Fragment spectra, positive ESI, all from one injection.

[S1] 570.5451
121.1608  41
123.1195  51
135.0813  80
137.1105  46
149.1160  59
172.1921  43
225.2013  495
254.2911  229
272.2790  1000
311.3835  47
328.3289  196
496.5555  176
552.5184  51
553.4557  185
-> Tentative composition C35H72NO4+. A better scan would help confirm this. It comes off at 19.9 min.

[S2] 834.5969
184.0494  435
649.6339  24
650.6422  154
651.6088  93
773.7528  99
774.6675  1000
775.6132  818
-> Tentative composition C48H85NO8P+. It comes off at 19.9 min.

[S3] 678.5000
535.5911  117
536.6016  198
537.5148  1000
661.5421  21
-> Reads as inorganic or metal-containing ion. It comes off at 18.1 min.

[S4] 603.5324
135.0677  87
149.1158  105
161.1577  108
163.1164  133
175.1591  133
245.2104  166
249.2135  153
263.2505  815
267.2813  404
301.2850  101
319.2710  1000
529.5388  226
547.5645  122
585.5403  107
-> Tentative composition C39H71O4+. A better scan would help confirm this. It comes off at 17.3 min.

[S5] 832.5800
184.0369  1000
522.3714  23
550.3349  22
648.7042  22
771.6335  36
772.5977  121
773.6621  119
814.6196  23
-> Likely the lipid PC 40:7 (C48H82NO8P, [M+H]+). It comes off at 18.6 min.
Peak formulas, by exact mass: 184.0369 C4H11NO5P+

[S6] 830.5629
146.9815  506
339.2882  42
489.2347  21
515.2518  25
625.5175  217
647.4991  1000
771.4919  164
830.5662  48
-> Ion C46H82NNaO8P+, likely [M+Na]+ of C46H82NO8P; structure open. Class: Glycerophospholipids. It comes off at 18.9 min.
Peak formulas, by exact mass: 146.9815 C2H5NaO4P+ | 339.2882 C21H39O3+ | 625.5175 C41H69O4+ | 771.4919 C43H73NaO8P+ (loss of C3H9N) | 830.5662 C46H82NNaO8P+ precursor

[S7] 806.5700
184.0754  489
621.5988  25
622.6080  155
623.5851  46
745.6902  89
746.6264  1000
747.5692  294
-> Tentative composition C46H81NO8P+. A better scan would help confirm this. Much of the strong signal is not assigned to this ion. It comes off at 17.6 min.

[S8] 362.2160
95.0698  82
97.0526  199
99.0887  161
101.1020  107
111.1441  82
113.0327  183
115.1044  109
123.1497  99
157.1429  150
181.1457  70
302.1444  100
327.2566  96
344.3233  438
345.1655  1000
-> The ion is C17H32NO7+. A better scan would help confirm this. It comes off at 16.7 min.

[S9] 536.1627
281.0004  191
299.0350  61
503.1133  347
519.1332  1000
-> Reads as siloxane background ion. A better scan would help confirm this. It comes off at 18.9 min.

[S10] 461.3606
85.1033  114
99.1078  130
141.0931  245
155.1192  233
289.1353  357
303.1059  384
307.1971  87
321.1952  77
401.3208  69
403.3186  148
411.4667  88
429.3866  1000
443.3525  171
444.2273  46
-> Tentative composition C29H49O4+. Much of the strong signal is not assigned to this ion. It comes off at 17.0 min.

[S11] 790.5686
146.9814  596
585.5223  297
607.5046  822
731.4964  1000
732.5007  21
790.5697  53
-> Ion C44H82NNaO7P+, likely [M+Na]+ of C44H82NO7P; structure open. Class: Glycerophospholipids. It comes off at 20.0 min.
Peak formulas, by exact mass: 146.9814 C2H5NaO4P+ | 585.5223 C39H69O3+ | 731.4964 C41H73NaO7P+ (loss of C3H9N) | 790.5697 C44H82NNaO7P+ precursor

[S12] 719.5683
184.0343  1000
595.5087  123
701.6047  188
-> Tentative composition C39H80N2O7P+. A better scan would help confirm this. It comes off at 17.5 min.

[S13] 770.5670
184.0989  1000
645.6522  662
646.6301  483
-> Tentative composition C43H81NO8P+. Much of the strong signal is not assigned to this ion. It comes off at 18.2 min.

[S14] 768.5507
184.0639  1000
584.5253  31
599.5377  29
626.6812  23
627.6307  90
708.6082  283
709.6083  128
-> Tentative composition C43H79NO8P+. A better scan would help confirm this. It comes off at 17.9 min.

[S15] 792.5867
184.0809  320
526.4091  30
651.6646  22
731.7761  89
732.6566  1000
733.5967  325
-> Tentative composition C46H83NO7P+. Much of the strong signal is not assigned to this ion. It comes off at 20.0 min.

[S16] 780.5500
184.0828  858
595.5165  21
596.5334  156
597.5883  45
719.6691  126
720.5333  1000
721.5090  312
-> A weak lead: PC 36:5, C44H78NO8P, [M+H]+. It comes off at 17.6 min.

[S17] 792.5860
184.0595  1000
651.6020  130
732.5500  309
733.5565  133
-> Likely the lipid PC 38:4 (C46H84NO8P, [M+H-H2O]+). It comes off at 19.6 min.
Peak formulas, by exact mass: 184.0595 C8H10NO4+

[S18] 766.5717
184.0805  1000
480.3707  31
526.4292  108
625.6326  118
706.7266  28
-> Tentative composition C44H81NO7P+. A better scan would help confirm this. It comes off at 19.8 min.

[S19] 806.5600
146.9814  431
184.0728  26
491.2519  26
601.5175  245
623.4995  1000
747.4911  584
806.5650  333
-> Likely the lipid PC 36:3 (C44H82NO8P, [M+Na]+). It comes off at 19.7 min.
Peak formulas, by exact mass: 146.9814 C2H5NaO4P+ | 601.5175 C39H69O4+ | 747.4911 C41H73NaO8P+ (loss of C3H9N) | 806.5650 C44H82NNaO8P+ precursor

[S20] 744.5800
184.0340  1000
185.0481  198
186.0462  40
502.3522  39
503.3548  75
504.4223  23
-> Tentative composition C42H81NO7P+. The selected precursor is its M+2 isotope peak. It comes off at 20.0 min.

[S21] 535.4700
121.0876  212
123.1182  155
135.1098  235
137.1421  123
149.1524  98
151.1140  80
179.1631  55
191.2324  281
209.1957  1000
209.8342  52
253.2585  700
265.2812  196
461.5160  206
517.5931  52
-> The ion is C34H63O4+. A better scan would help confirm this. It comes off at 18.1 min.

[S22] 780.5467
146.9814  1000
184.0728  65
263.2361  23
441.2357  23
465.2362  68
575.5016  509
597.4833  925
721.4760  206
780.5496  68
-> Ion C42H80NNaO8P+, likely [M+Na]+ of C42H80NO8P; structure open. Class: Glycerophospholipids. It comes off at 19.2 min.
Peak formulas, by exact mass: 146.9814 C2H5NaO4P+ | 465.2362 C23H39NaO6P+ | 575.5016 C37H67O4+ | 721.4760 C39H71NaO8P+ (loss of C3H9N) | 780.5496 C42H80NNaO8P+ precursor

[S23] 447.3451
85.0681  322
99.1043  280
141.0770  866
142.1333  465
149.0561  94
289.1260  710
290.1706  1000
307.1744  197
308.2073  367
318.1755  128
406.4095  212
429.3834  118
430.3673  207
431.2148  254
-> Tentative composition C28H47O4+. A better scan would help confirm this. Much of the strong signal is not assigned to this ion. It comes off at 17.8 min.

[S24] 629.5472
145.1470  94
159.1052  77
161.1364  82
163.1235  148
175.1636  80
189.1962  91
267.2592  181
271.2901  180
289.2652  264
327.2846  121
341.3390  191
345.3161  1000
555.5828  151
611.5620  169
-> Tentative composition C41H73O4+. It comes off at 17.9 min.

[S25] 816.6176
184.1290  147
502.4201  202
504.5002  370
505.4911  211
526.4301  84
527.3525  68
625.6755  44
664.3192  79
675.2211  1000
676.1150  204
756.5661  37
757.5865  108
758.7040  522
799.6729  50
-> Tentative composition C44H87N3O8P+. Another ion of the same compound would help confirm this. Much of the strong signal is not assigned to this ion. It comes off at 19.2 min.

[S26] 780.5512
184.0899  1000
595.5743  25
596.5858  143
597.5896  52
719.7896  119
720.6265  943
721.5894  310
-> The ion is C44H79NO8P+. A better scan would help confirm this. It comes off at 17.2 min.

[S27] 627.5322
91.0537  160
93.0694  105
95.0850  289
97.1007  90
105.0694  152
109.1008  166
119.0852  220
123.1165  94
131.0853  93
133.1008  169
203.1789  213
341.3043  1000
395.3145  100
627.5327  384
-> Tentative composition C41H71O4+. It comes off at 17.0 min.
Peak formulas, by exact mass: 91.0537 C7H7+ | 93.0694 C7H9+ | 95.0850 C7H11+ | 97.1007 C7H13+ | 105.0694 C8H9+ | 109.1008 C8H13+ | 119.0852 C9H11+ | 123.1165 C9H15+ | 131.0853 C10H11+ | 133.1008 C10H13+ | 203.1789 C15H23+ | 341.3043 C21H41O3+ | 395.3145 C24H43O4+ | 627.5327 C41H71O4+ precursor

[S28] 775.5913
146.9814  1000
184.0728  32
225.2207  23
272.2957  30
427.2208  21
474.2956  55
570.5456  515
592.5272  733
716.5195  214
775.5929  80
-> Tentative composition C42H84N2O8P+. A better scan would help confirm this. It comes off at 19.4 min.
Peak formulas, by exact mass: 474.2956 C24H45NO6P+ | 570.5456 C35H72NO4+ | 592.5272 C37H70NO4+ (loss of C5H14NO4P) | 716.5195 C39H75NO8P+ (loss of C3H9N) | 775.5929 C42H84N2O8P+ precursor

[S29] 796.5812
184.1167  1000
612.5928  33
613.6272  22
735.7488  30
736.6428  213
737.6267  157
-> Tentative composition C45H83NO8P+. A better scan would help confirm this. Much of the strong signal is not assigned to this ion. It comes off at 19.7 min.

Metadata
Organism: Homo sapiens
Mass spectrometer: LTQ Velos ETD
Sample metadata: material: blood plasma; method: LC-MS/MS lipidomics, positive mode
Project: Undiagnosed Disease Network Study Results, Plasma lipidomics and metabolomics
